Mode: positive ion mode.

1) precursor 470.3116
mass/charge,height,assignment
221.1539,1000,C14H21O2+
89.0598,142,
220.1780,130,
219.1742,119,C15H23O+
221.1800,86,
133.0862,71,
193.1590,60,C13H21O+
193.1013,43,C15H13+
285.1809,42,
153.0907,40,C9H13O2+
Assignment: Ion formula probably C25H44NO7+. tR 10.9 min.

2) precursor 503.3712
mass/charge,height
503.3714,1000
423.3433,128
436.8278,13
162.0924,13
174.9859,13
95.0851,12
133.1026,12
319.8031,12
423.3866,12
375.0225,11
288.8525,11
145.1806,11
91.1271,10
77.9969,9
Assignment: The ion is C29H52NaO5+. This ion alone may not settle the call. tR 12.1 min.

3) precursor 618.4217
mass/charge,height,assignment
201.1122,1000,C10H17O4+
213.1853,958,C13H25O2+
215.1280,855,C11H19O4+
111.0441,784,C6H7O2+
129.0547,761,
401.2168,481,C20H33O8+
183.1019,449,C10H15O3+
143.0703,388,C7H11O3+
161.0805,323,C7H13O4+
147.0652,307,
618.4211,293,precursor
101.0598,176,C5H9O2+
141.1274,167,C9H17O+
81.0700,161,C6H9+
133.1013,155,C10H13+
115.0754,144,C6H11O2+
83.0493,142,C5H7O+
329.1603,142,C16H25O7+
Assignment: Ion C32H60NO10+, likely [M+NH4]+ of C32H56O10; structure open. tR 11.1 min.

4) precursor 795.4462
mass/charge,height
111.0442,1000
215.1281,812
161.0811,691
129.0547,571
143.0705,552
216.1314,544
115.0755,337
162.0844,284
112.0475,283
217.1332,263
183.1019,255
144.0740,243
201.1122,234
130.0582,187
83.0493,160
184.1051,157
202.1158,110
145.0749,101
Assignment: Small ions: 161.0811 C7H13O4+, 143.0705 C7H11O3+, 115.0755 C6H11O2+, 111.0442 C6H7O2+, 83.0493 C5H7O+. No confident formula. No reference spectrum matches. tR 10.5 min.

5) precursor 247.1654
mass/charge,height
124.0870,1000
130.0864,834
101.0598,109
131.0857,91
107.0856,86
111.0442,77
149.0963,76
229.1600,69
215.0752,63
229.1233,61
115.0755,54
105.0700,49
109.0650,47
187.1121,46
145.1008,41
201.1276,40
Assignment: The ion is C11H23N2O4+. tR 8.8 min.

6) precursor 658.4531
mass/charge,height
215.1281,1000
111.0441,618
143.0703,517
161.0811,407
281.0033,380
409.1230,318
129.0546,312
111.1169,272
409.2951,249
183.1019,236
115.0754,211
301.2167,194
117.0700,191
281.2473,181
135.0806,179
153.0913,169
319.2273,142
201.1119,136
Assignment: Candidate ion formulas, none certain: C35H64NO10+ 0.74. The first would be C35H60O10 as [M+NH4]+. If C35H64NO10+: fragment formulas: 409.2951 C24H41O5+, 319.2273 C20H31O3+, 301.2167 C20H29O2+, 281.2473 C18H33O2+, 215.1281 C11H19O4+, 201.1119 C10H17O4+, 183.1019 C10H15O3+, 161.0811 C7H13O4+, 153.0913 C9H13O2+, 143.0703 C7H11O3+, 135.0806 C9H11O+, 117.0700 C9H9+, 115.0754 C6H11O2+, 111.1169 C8H15+, 111.0441 C6H7O2+. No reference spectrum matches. tR 11.6 min.

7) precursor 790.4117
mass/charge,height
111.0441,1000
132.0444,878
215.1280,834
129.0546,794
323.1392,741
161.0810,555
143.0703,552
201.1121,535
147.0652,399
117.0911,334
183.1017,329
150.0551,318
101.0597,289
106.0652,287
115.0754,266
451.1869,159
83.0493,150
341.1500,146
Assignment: Small ions: 161.0810 C7H13O4+, 143.0703 C7H11O3+, 117.0911 C6H13O2+, 115.0754 C6H11O2+, 111.0441 C6H7O2+, 106.0652 C7H8N+, 101.0597 C5H9O2+, 83.0493 C5H7O+. No confident formula. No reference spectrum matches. tR 10.2 min.

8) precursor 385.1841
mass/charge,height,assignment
385.1856,1000,precursor
255.1205,156,C11H20NaO5+ loss of C6H10O3
213.0737,66,C8H14NaO5+ loss of C9H16O3
350.1694,66,
299.1104,55,C12H20NaO7+ loss of C5H10O
281.0994,53,C12H18NaO6+ loss of C5H12O2
195.0633,50,C8H12NaO4+ loss of C9H18O4
304.1635,42,
332.1587,41,
368.1792,39,
85.0651,31,C5H9O+
183.0638,29,C7H12NaO4+
303.1607,29,
107.0855,29,C8H11+
133.1013,27,C10H13+
322.1751,26,
123.0810,26,C8H11O+
109.0649,26,C7H9O+
Assignment: Ion C17H30NaO8+, likely [M+Na]+ of C17H30O8; structure open. This ion alone may not settle the call. tR 6.3 min.

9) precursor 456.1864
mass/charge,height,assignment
245.1385,1000,C12H21O5+
173.0810,873,C8H13O4+
155.0704,790,C8H11O3+
349.1861,288,
111.0441,244,C6H7O2+
217.1067,179,C10H17O5+
129.0546,139,
261.1335,137,C12H21O6+ loss of C9H9NO4
89.0598,131,C4H9O2+
101.0598,124,C5H9O2+
239.1487,105,C10H23O6+
133.0859,92,C6H13O3+
421.1392,91,
403.1761,74,
375.1436,73,C20H23O7+ loss of CH7NO3
83.0493,70,C5H7O+
421.1891,68,
147.0654,62,
Assignment: Ion formula probably C21H30NO10+. tR 5.5 min.

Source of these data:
Source given for the study: environmental samples
Acquired on: Q Exactive
Study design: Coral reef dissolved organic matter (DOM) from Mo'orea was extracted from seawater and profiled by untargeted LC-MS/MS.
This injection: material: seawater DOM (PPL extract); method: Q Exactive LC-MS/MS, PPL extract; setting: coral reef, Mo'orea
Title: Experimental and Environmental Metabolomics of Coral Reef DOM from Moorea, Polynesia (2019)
